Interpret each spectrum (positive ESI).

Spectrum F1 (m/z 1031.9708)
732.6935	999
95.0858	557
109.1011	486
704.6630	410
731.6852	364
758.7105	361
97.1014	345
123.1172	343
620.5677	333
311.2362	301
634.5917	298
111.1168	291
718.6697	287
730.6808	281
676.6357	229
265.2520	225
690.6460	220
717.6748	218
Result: By mass alone: 109.1011 C8H13+, 97.1014 C7H13+, 95.0858 C7H11+. tR 4434 s.

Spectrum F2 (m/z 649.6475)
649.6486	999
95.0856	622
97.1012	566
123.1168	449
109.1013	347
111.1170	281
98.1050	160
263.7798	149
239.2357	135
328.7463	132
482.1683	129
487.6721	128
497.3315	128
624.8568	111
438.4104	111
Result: By mass alone: 123.1168 C9H15+, 97.1012 C7H13+, 95.0856 C7H11+. Tentative formulas, best first: C43H85O3+ (51% of fragment height). tR 4436 s.

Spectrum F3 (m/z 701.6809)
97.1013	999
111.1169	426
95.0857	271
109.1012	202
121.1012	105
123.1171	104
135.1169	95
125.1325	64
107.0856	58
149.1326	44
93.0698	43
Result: Tentative formulas, best first: C47H89O3+ (96% of fragment height). If right, neutral C47H88O3, [M+H]+. If C47H89O3+: main product ions: 111.1169 C8H15+, 97.1013 C7H13+, 95.0857 C7H11+. tR 4449 s.

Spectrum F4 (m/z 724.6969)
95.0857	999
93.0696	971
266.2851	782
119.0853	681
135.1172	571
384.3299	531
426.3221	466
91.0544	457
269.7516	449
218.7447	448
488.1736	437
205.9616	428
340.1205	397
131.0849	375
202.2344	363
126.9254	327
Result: Fragments: 266.2851 C18H36N+, 119.0853 C9H11+, 95.0857 C7H11+, 93.0696 C7H9+. Ion formula probably C49H90NO2+. tR 4463 s.

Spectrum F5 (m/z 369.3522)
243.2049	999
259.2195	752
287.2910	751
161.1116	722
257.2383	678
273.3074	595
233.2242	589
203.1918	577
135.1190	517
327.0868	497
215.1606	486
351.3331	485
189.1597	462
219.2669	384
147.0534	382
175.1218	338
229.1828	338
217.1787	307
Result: The ion is C27H45+. A better scan would help confirm this. Some main peaks are unassigned, so the spectrum may be mixed. tR 4468 s.

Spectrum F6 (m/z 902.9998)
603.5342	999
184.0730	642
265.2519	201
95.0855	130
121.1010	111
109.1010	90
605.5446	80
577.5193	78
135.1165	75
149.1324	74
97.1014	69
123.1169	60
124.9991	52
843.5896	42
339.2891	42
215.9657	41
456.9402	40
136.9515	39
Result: By mass alone: 121.1010 C9H13+, 109.1010 C8H13+, 95.0855 C7H11+. tR 4469 s.

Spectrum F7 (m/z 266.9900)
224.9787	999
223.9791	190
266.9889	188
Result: Likely inorganic or metal-containing ion. tR 4479 s.

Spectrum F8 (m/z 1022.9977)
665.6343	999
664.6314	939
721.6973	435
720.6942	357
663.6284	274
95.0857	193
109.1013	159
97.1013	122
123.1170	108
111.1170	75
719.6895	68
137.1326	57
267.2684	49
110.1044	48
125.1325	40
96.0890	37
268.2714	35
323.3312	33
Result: The ion is C65H130NO6+. The selected precursor is its M+2 isotope peak. tR 4491 s.

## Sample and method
Species: Homo sapiens
MS platform: LTQ Orbitrap Velos
Preparation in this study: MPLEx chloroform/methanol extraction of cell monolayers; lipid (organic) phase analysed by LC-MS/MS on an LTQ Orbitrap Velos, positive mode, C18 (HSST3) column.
This injection: material: cultured lung cells, lipid extract; strain: Calu-3; method: lipidomics LC-MS/MS, positive mode, C18 column, LTQ Orbitrap Velos; time: 12 h; extract: MPLEx chloroform/methanol, organic phase (lipids); treatment: mock infection
Data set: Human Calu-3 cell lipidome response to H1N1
Tags: omics, lipidomics, H7N9
